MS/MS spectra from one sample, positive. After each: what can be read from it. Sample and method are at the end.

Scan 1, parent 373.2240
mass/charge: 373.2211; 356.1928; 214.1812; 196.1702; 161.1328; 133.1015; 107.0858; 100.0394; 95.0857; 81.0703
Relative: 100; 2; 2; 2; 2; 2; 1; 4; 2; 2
Small ions: 161.1328 C12H17+, 133.1015 C10H13+, 107.0858 C8H11+, 100.0394 C4H6NO2+, 95.0857 C7H11+, 81.0703 C6H9+. No confident formula. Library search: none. Retention time: 7.1 min.

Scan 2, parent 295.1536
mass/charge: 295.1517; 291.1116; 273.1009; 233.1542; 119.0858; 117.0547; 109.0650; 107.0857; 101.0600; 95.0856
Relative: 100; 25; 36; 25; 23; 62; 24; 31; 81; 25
ion: C16H23O5+ (precursor); -; -; C15H21O2+ (CH2O3 lost); C9H11+; C5H9O3+; C7H9O+; C8H11+; C5H9O2+; C7H11+
C16H23O5+; most likely C16H22O5 as [M+H]+. No structure assigned. (p = 0.84). Retention time: 7.1 min.

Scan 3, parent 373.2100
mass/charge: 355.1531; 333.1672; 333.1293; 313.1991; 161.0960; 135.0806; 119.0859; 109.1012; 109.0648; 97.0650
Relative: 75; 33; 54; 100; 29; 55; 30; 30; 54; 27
Small ions: 119.0859 C9H11+, 109.1012 C8H13+. No confident formula. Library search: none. Retention time: 7.1 min.

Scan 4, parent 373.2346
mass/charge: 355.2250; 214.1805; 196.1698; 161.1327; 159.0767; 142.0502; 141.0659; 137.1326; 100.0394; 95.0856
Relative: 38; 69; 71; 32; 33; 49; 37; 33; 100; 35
ion: C18H31N2O5+ (H2O lost); C12H24NO2+; C12H22NO+; C12H17+; C6H11N2O3+; C6H8NO3+; C6H9N2O2+; C10H17+; C4H6NO2+; C7H11+
C18H33N2O6+; most likely C18H32N2O6 as [M+H]+. No structure assigned. (p = 0.72). Retention time: 7.0 min.

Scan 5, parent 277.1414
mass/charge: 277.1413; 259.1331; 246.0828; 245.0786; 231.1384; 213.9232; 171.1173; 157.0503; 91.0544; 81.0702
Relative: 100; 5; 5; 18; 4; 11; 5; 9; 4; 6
ion: C16H21O4+ (precursor); C16H19O3+ (H2O lost); -; -; C15H19O2+ (CH2O2 lost); -; C13H15+; C7H9O4+; C7H7+; C6H9+
Tentative composition C16H21O4+. This scan alone may not settle the call. (p = 0.74). Retention time: 7.0 min.

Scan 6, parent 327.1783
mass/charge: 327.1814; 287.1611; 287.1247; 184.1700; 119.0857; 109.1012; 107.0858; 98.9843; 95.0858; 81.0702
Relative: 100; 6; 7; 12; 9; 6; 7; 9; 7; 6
ion: C17H27O6+ (precursor); -; -; -; C9H11+; C8H13+; C8H11+; -; C7H11+; C6H9+
Tentative composition C17H27O6+. Another ion of the same compound would help confirm this. (p = 0.80). Retention time: 7.0 min.

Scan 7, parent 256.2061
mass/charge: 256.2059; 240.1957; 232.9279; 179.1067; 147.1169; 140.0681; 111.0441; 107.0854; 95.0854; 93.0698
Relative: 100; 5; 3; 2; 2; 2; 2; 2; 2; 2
Small ions: 147.1169 C11H15+, 107.0854 C8H11+, 95.0854 C7H11+, 93.0698 C7H9+. No confident formula. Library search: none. Retention time: 7.0 min.

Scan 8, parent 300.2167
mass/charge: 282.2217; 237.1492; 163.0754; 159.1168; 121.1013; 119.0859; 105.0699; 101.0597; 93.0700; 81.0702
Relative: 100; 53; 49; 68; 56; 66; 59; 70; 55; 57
Small ions: 121.1013 C9H13+, 93.0700 C7H9+, 81.0702 C6H9+. No confident formula. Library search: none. Retention time: 7.0 min.

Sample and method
Source given for the study: environmental samples
Mass spectrometer: Q Exactive
Preparation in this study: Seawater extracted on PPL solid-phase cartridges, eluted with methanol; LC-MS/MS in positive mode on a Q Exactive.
Sample: extract: PPL solid-phase extraction; method: positive mode; material: seawater dissolved organic matter
Project: Marine DOM Hawaii K-Bay Survey
